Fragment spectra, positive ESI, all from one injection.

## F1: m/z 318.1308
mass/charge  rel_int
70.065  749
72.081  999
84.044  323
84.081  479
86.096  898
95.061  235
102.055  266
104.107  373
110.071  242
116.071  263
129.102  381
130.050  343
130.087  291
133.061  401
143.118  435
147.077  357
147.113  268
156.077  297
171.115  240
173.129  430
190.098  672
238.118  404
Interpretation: Tentative composition C12H20N3O7+. The call may need more than this one scan. (p = 0.59). Retention 19 s.
Peaks: 238.118 = C11H16N3O3+ (loss of CH4O4); 190.098 = C10H12N3O+ (loss of C2H8O6); 173.129 = C8H17N2O2+ (loss of C4H3NO5); 156.077 = C6H10N3O2+ (loss of C6H10O5); 147.113 = C6H15N2O2+ (loss of C6H5NO5); 147.077 = C5H11N2O3+ (loss of C7H9NO4); 143.118 = C7H15N2O+ (loss of C5H5NO6); 133.061 = C4H9N2O3+ (loss of C8H11NO4); 130.087 = C6H12NO2+ (loss of C6H8N2O5); 130.050 = C5H8NO3+ (loss of C7H12N2O4); 129.102 = C6H13N2O+ (loss of C6H7NO6); 116.071 = C5H10NO2+; 110.071 = C5H8N3+; 104.107 = C5H14NO+; 102.055 = C4H8NO2+; 95.061 = C5H7N2+; 86.096 = C5H12N+; 84.081 = C5H10N+; 84.044 = C4H6NO+; 72.081 = C4H10N+; 70.065 = C4H8N+

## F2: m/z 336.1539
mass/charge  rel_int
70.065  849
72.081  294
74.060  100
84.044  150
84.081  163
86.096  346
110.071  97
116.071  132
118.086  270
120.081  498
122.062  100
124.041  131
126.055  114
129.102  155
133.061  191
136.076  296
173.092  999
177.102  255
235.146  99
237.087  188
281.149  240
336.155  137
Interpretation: Tentatively Tyr-Pro-Gly, NC(Cc1ccc(O)cc1)C(=O)N1CCCC1C(=O)NCC(=O)O or a related isomer (C16H21N3O5, [M+H]+). Class: Carboxylic acids and derivatives. (p = 0.63). Retention 42 s.
Peaks: 336.155 = C16H22N3O5+ precursor; 281.149 = C14H21N2O4+ (loss of C2HNO); 237.087 = C11H13N2O4+ (loss of C5H9NO); 235.146 = C13H19N2O2+ (loss of C3H3NO3); 177.102 = C10H13N2O+ (loss of C6H9NO4); 173.092 = C7H13N2O3+ (loss of C9H9NO2); 136.076 = C8H10NO+; 133.061 = C4H9N2O3+; 129.102 = C6H13N2O+; 126.055 = C6H8NO2+; 120.081 = C8H10N+; 118.086 = C5H12NO2+; 116.071 = C5H10NO2+; 110.071 = C5H8N3+; 86.096 = C5H12N+; 84.081 = C5H10N+; 84.044 = C4H6NO+; 74.060 = C3H8NO+; 72.081 = C4H10N+; 70.065 = C4H8N+
Possible structures for C16H21N3O5 [M+H]+ (probability): 0.63 Tyr-Pro-Gly, NC(Cc1ccc(O)cc1)C(=O)N1CCCC1C(=O)NCC(=O)O; 0.37 none of these

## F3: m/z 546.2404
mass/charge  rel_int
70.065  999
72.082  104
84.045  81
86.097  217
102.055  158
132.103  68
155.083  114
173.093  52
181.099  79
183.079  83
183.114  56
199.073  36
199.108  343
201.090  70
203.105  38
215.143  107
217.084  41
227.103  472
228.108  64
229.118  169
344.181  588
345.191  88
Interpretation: Fragments with one fitting formula: 102.055 C4H8NO2+, 86.097 C5H12N+, 84.045 C4H6NO+, 72.082 C4H10N+, 70.065 C4H8N+. Often a marker: 86.097 (leucine or isoleucine immonium), 70.065 (proline immonium); isomers are possible. Retention 82 s.

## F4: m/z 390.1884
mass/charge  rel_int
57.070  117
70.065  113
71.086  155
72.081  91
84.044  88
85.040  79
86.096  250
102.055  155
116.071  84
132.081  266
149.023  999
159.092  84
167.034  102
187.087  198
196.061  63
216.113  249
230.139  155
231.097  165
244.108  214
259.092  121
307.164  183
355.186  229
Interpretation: Fragments with one fitting formula: 159.092 C10H11N2+, 132.081 C9H10N+, 116.071 C5H10NO2+, 102.055 C4H8NO2+, 86.096 C5H12N+, 85.040 C3H5N2O+, 84.044 C4H6NO+, 72.081 C4H10N+, 71.086 C5H11+, 70.065 C4H8N+, 57.070 C4H9+. Often a marker: 86.096 (leucine or isoleucine immonium); isomers are possible. Retention 97 s.

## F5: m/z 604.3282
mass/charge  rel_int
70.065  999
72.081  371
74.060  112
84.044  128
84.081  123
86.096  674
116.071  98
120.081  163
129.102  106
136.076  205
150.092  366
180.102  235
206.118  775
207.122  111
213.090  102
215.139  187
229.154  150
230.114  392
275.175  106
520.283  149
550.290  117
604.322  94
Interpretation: Fragments with one fitting formula: 120.081 C8H10N+, 116.071 C5H10NO2+, 86.096 C5H12N+, 84.081 C5H10N+, 84.044 C4H6NO+, 74.060 C3H8NO+, 72.081 C4H10N+, 70.065 C4H8N+. Often a marker: 120.081 (phenylalanine immonium), 86.096 (leucine or isoleucine immonium), 70.065 (proline immonium); isomers are possible. Retention 139 s.

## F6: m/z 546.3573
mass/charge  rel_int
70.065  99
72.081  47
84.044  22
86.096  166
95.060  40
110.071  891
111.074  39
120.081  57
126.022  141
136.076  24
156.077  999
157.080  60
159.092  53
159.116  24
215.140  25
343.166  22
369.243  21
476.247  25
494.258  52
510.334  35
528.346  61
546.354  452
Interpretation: Tentatively CC(CCC(=O)O)C1CCC2C3C(O)CC4CC(NC(Cc5cnc[nH]5)C(=O)O)CCC4(C)C3CC(O)C12C (C30H47N3O6, [M+H]+). (p = 0.56). Retention 183 s.
Peaks: 546.354 = C30H48N3O6+ precursor; 528.346 = C30H46N3O5+ (loss of H2O); 159.092 = C10H11N2+; 156.077 = C6H10N3O2+; 120.081 = C8H10N+; 110.071 = C5H8N3+; 86.096 = C5H12N+; 72.081 = C4H10N+; 70.065 = C4H8N+
Possible structures for C30H47N3O6 [M+H]+ (probability): 0.56 CC(CCC(=O)O)C1CCC2C3C(O)CC4CC(NC(Cc5cnc[nH]5)C(=O)O)CCC4(C)C3CC(O)C12C; 0.44 none of these

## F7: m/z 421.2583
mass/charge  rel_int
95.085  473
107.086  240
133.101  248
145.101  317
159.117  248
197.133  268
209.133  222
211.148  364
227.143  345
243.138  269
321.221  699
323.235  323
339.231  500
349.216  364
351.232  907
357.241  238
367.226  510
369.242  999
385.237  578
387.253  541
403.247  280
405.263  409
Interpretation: The ion is C24H37O6+. (p = 1.00). Retention 204 s.
Peaks: 403.247 = C24H35O5+ (loss of H2O); 385.237 = C24H33O4+ (loss of 2 H2O); 367.226 = C24H31O3+ (loss of 3 H2O); 357.241 = C23H33O3+ (loss of CH2O2 + H2O); 349.216 = C24H29O2+ (loss of H8O4); 339.231 = C23H31O2+ (loss of CH6O4); 323.235 = C23H31O+ (loss of CH6O5); 321.221 = C23H29O+ (loss of CH8O5); 243.138 = C16H19O2+ (loss of C8H18O4); 227.143 = C16H19O+ (loss of C8H18O5); 211.148 = C16H19+; 209.133 = C16H17+; 197.133 = C15H17+; 159.117 = C12H15+; 145.101 = C11H13+; 133.101 = C10H13+; 107.086 = C8H11+; 95.085 = C7H11+

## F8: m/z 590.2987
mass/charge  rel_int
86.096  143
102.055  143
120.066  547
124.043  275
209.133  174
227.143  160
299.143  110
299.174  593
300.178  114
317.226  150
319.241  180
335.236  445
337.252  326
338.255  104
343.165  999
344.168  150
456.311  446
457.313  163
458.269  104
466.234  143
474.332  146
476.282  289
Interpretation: Likely formula C28H47NO10S ([M+H]+, ion C28H48NO10S+). (p = 0.90). Retention 210 s.
Peaks: 476.282 = C27H42NO4S+ (loss of CH6O6); 456.311 = C25H44O7+•; 319.241 = C24H31+; 317.226 = C24H29+; 299.174 = C15H25NO5+•; 299.143 = C22H19O+; 227.143 = C16H19O+; 209.133 = C16H17+; 124.043 = C3H10NO2S+; 120.066 = C4H10NO3+; 102.055 = C4H8NO2+; 86.096 = C5H12N+
Possible structures for C28H47NO10S [M+H]+ (probability): 0.06 CC(O)C(NC(=O)CCC(C)C1CCC2C3C(O)CC4CC(OS(=O)(=O)O)CCC4(C)C3CC(O)C12C)C(=O)O (in silico); 0.05 CC(CCC(=O)NC(C(=O)O)C(C)OS(=O)(=O)O)C1CCC2C3C(O)CC4CC(O)CCC4(C)C3CC(O)C12C (in silico); 0.89 none of these

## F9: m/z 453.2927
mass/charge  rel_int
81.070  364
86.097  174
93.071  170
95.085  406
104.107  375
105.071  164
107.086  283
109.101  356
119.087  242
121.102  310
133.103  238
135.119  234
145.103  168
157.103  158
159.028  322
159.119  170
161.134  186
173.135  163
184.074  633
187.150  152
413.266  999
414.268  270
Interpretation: Fragments with one fitting formula: 121.102 C9H13+, 109.101 C8H13+, 107.086 C8H11+, 104.107 C5H14NO+, 95.085 C7H11+, 93.071 C7H9+, 86.097 C5H12N+, 81.070 C6H9+. Often a marker: 104.107 (choline); isomers are possible. Retention 278 s.

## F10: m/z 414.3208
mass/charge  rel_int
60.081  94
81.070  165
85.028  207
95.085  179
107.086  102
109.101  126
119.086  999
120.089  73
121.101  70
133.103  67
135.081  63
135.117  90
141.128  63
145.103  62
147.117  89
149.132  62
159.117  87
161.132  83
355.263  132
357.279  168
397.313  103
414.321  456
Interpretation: Tentative composition C23H44NO5+. (p = 0.73). Retention 283 s.
Peaks: 414.321 = C23H44NO5+ precursor; 161.132 = C12H17+; 159.117 = C12H15+; 149.132 = C11H17+; 147.117 = C11H15+; 141.128 = C9H17O+; 135.117 = C10H15+; 135.081 = C9H11O+; 121.101 = C9H13+; 119.086 = C9H11+; 109.101 = C8H13+; 107.086 = C8H11+; 95.085 = C7H11+; 85.028 = C4H5O2+; 81.070 = C6H9+; 60.081 = C3H10N+

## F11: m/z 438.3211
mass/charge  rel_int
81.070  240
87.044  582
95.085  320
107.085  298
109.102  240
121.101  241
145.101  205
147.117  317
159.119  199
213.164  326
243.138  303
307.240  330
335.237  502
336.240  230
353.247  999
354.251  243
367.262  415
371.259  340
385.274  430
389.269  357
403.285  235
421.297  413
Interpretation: Likely COC(=O)CCC(C)C1CCC2C3C(O)CC4CC(O)CCC4(C)C3CC(=O)C12C or a close isomer (C25H40O5, [M+NH4]+). (p = 0.86). Retention 285 s.
Peaks: 421.297 = C25H41O5+ (loss of NH3); 403.285 = C25H39O4+ (loss of H2O + NH3); 389.269 = C24H37O4+ (loss of CH7NO); 385.274 = C25H37O3+ (loss of 2 H2O + NH3); 371.259 = C24H35O3+ (loss of CH9NO2); 367.262 = C25H35O2+ (loss of H9NO3); 353.247 = C24H33O2+ (loss of CH11NO3); 335.237 = C24H31O+ (loss of CH13NO4); 307.240 = C23H31+ (loss of C2H13NO5); 213.164 = C16H21+; 147.117 = C11H15+; 145.101 = C11H13+; 121.101 = C9H13+; 107.085 = C8H11+; 95.085 = C7H11+; 87.044 = C4H7O2+; 81.070 = C6H9+
Possible structures for C25H40O5 [M+NH4]+ (probability): 0.45 COC(=O)CCC(C)C1CCC2C3C(O)CC4CC(O)CCC4(C)C3CC(=O)C12C; 0.05 COC(=O)CCC(C)C1CCC2C3CCC4CC(O)CCC4(C)C3C(O)C(=O)C12C; 0.05 COC(=O)CCC(C)C1CCC2C3CCC4CC(O)CCC4(C)C3CC(=O)OC12C; 0.45 none of these

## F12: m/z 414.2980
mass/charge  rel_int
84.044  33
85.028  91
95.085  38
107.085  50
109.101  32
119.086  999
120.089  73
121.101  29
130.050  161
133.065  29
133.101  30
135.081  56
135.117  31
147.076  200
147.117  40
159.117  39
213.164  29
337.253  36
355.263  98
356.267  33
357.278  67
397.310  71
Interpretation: Tentative composition C26H40NO3+. (p = 0.70). Retention 303 s.
Peaks: 357.278 = C24H37O2+ (loss of C2H3NO); 355.263 = C24H35O2+ (loss of C2H5NO); 147.117 = C11H15+; 135.081 = C9H11O+; 130.050 = C5H8NO3+; 119.086 = C9H11+; 107.085 = C8H11+; 85.028 = C4H5O2+

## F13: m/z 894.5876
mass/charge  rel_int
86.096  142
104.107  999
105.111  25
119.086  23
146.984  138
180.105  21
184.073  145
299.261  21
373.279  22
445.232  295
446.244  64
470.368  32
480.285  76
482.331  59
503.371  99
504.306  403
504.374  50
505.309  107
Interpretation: Fragments with one fitting formula: 104.107 C5H14NO+, 86.096 C5H12N+. Often a marker: 104.107 (choline); isomers are possible. Retention 305 s.

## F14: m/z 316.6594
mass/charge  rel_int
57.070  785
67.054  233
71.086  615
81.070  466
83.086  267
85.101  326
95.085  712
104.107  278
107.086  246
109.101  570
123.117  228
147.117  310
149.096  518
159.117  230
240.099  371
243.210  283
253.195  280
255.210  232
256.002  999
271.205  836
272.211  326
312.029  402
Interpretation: Fragments with one fitting formula: 109.101 C8H13+, 107.086 C8H11+, 104.107 C5H14NO+, 95.085 C7H11+, 85.101 C6H13+, 83.086 C6H11+, 81.070 C6H9+, 71.086 C5H11+, 67.054 C5H7+, 57.070 C4H9+. Often a marker: 104.107 (choline); isomers are possible. Retention 314 s.

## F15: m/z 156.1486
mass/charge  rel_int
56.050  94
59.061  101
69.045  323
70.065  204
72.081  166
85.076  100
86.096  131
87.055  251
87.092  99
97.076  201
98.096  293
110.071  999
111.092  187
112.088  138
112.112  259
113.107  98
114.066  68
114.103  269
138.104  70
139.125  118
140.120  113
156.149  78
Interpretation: Likely formula C8H17N3 ([M+H]+, ion C8H18N3+). (p = 0.85). Retention 350 s.
Peaks: 156.149 = C8H18N3+ precursor; 114.103 = C5H12N3+ (loss of C3H6); 113.107 = C6H13N2+ (loss of C2H5N); 112.112 = C7H14N+ (loss of CH4N2); 111.092 = C6H11N2+ (loss of C2H7N); 98.096 = C6H12N+ (loss of C2H6N2); 97.076 = C5H9N2+ (loss of C3H9N); 87.092 = C4H11N2+ (loss of C4H7N); 86.096 = C5H12N+ (loss of C3H6N2); 85.076 = C4H9N2+ (loss of C4H9N); 72.081 = C4H10N+ (loss of C4H8N2); 70.065 = C4H8N+ (loss of C4H10N2); 69.045 = C3H5N2+ (loss of C5H13N); 59.061 = C2H7N2+ (loss of C6H11N); 56.050 = C3H6N+ (loss of C5H12N2)

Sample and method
Organism or sample type: Mus musculus
Instrument: Q-Exactive
Preparation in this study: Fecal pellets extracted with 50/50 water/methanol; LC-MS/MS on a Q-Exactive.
Dose: 6 weeks
Extract: 50/50 water/methanol
Setting: On counter
Cage: 7
Time: collection 9
Medium: high-fat diet
Latitude and longitude as deposited: 32.84 N, 117.26 W
Material: feces
Genotype: LDLR knockout
Treatment: room air control
Project: Mouse Fecal Metabolites
Tags: Mouse, Fecal, Feces
